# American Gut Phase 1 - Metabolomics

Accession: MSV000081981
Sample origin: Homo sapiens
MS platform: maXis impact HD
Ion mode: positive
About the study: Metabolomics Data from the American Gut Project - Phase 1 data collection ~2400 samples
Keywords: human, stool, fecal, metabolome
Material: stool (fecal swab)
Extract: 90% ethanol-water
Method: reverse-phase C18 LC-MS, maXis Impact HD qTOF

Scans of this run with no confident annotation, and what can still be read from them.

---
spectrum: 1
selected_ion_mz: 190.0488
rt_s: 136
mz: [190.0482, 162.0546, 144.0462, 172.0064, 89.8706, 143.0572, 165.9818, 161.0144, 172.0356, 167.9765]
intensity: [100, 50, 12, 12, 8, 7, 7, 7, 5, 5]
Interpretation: Composition C10H8NO3+; not identified further. This scan alone may not settle the call.

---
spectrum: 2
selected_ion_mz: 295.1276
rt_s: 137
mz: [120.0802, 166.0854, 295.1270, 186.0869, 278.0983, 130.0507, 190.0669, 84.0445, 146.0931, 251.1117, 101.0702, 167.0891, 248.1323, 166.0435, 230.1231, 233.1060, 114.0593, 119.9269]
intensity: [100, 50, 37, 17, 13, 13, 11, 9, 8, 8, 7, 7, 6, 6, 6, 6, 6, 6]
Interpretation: [M+H]+ of C14H18N2O5; best candidate, uncertain: Glutamylphenylalanine, NC(CCC(=O)NC(Cc1ccccc1)C(=O)O)C(=O)O.
Possible structures for C14H18N2O5 [M+H]+ (probability): Glutamylphenylalanine, NC(CCC(=O)NC(Cc1ccccc1)C(=O)O)C(=O)O (0.57); something else (0.43)
Fragment ions: 84.0445 C4H6NO+; 101.0702 C4H9N2O+; 120.0802 C8H10N+; 166.0854 C9H12NO2+; 295.1270 C14H19N2O5+ precursor

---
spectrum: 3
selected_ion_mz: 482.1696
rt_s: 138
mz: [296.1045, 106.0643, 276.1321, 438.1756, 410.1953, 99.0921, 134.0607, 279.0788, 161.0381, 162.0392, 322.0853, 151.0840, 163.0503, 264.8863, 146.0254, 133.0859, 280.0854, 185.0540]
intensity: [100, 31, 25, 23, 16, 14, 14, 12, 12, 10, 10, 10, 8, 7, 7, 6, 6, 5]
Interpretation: Fragments with one fitting formula: 133.0859 C6H13O3+, 106.0643 C7H8N+, 99.0921 C5H11N2+. No formula scored well. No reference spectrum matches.

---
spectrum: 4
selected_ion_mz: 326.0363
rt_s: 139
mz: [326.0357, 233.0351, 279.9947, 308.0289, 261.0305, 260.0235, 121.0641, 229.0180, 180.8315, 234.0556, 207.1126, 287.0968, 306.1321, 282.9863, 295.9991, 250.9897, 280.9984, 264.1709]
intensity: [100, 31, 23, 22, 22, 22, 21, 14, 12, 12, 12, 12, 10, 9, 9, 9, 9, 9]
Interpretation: Best ion formula, uncertain: C11H12N5O3S2+. This scan alone may not settle the call.

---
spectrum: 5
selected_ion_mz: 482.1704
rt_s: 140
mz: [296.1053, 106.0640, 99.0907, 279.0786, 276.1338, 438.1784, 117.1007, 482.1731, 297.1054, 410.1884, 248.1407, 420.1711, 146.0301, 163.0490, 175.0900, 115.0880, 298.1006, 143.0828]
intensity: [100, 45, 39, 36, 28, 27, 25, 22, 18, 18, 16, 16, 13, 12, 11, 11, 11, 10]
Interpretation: Neutral losses: CO2 to 438.1784. Fragments with one fitting formula: 99.0907 C5H11N2+. No formula scored well. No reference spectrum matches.

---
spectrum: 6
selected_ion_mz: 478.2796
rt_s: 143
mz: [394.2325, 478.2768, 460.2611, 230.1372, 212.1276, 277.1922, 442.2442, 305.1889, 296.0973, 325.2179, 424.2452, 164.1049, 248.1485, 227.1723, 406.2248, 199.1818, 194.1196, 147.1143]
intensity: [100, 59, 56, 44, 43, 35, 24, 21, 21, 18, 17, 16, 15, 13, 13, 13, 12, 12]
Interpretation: Best ion formula, uncertain: C26H40NO7+.

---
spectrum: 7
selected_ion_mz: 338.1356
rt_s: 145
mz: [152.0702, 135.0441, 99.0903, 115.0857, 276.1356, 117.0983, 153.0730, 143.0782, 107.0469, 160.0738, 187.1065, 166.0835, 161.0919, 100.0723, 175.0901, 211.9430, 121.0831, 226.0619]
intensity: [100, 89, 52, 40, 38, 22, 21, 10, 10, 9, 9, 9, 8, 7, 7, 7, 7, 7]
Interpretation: Best ion formula, uncertain: C15H20N3O6+. This scan alone may not settle the call.
Fragment ions: 115.0857 C5H11N2O+; 135.0441 C8H7O2+; 152.0702 C8H10NO2+; 161.0919 C6H13N2O3+; 187.1065 C8H15N2O3+

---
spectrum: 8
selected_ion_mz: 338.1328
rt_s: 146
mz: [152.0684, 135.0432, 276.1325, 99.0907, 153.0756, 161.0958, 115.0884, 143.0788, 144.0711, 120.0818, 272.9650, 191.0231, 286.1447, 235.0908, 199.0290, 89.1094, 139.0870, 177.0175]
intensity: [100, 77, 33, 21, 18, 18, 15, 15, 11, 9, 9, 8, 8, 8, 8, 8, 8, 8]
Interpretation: C15H20N3O6+; most likely C15H19N3O6 as [M+H]+. No structure assigned.
Fragment ions: 99.0907 C5H11N2+; 135.0432 C8H7O2+; 139.0870 C7H11N2O+; 153.0756 C5H13O5+; 161.0958 C11H13O+; 177.0175 C9H5O4+; 235.0908 C8H15N2O6+; 276.1325 C14H18N3O3+

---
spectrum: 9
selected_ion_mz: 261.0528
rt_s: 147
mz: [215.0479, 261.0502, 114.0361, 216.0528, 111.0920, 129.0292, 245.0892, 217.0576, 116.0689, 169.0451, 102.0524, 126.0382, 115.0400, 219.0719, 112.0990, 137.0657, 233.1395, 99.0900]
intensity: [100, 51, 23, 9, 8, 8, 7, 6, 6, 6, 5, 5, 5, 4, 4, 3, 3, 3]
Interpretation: Neutral losses: CH2O2 to 215.0479. Fragments with one fitting formula: 111.0920 C6H11N2+. No formula scored well. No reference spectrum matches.

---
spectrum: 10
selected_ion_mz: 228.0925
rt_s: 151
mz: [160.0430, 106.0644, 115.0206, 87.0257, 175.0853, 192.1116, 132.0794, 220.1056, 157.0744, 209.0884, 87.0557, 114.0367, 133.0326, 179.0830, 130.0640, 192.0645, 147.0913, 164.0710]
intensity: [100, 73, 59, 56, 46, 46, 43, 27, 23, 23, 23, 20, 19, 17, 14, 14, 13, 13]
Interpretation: Fragments with one fitting formula: 87.0557 C3H7N2O+. No formula scored well. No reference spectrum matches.

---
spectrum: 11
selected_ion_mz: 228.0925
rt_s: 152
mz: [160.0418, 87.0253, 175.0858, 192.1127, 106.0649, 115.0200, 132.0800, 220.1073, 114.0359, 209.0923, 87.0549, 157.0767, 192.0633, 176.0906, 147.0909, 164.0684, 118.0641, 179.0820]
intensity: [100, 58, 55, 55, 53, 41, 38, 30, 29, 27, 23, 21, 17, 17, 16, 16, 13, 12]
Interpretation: Fragments with one fitting formula: 87.0549 C3H7N2O+. No formula scored well. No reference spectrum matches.

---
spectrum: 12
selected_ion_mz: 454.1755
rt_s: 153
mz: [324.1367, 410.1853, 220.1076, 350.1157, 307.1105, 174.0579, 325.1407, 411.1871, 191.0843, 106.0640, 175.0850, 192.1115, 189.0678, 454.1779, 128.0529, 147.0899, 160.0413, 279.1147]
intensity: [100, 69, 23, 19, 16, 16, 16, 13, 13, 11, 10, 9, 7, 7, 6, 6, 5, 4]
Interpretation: C19H28N5O6S+; most likely C19H27N5O6S as [M+H]+. No structure assigned.
Fragment ions: 106.0640 C7H8N+; 128.0529 C6H10NS+; 174.0579 C7H12NO2S+; 175.0850 C8H9N5+•; 220.1076 C11H14N3O2+; 279.1147 C14H19N2O2S+; 307.1105 C15H19N2O3S+; 324.1367 C15H22N3O3S+; 350.1157 C16H20N3O4S+; 410.1853 C18H28N5O4S+; 454.1779 C19H28N5O6S+ precursor

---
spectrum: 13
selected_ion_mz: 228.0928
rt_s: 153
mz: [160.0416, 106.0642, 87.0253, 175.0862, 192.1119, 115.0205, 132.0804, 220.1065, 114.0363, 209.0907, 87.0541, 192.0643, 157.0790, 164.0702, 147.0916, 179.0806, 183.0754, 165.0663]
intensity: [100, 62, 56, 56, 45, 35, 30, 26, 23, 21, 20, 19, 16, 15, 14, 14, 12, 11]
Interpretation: No formula scored well. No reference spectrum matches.

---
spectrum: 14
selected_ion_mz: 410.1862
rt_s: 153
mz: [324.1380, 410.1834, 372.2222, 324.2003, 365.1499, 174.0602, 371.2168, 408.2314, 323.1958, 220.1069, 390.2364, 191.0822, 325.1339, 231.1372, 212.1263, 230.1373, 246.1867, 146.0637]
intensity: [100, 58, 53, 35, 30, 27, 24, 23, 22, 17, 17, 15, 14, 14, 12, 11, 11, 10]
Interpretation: Best ion formula, uncertain: C26H24N3O2+.

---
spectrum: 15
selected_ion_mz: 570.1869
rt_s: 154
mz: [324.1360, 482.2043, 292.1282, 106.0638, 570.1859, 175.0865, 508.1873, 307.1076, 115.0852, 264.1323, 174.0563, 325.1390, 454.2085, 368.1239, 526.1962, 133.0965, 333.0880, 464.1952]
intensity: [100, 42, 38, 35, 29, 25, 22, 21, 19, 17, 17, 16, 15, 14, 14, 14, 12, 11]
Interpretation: Best ion formula, uncertain: C23H32N5O10S+.
Fragment ions: 133.0965 C5H13N2O2+; 175.0865 C10H11N2O+; 264.1323 C13H18N3O3+; 292.1282 C14H18N3O4+; 324.1360 C15H22N3O3S+; 482.2043 C21H32N5O6S+; 508.1873 C22H30N5O7S+; 526.1962 C22H32N5O8S+; 570.1859 C23H32N5O10S+ precursor
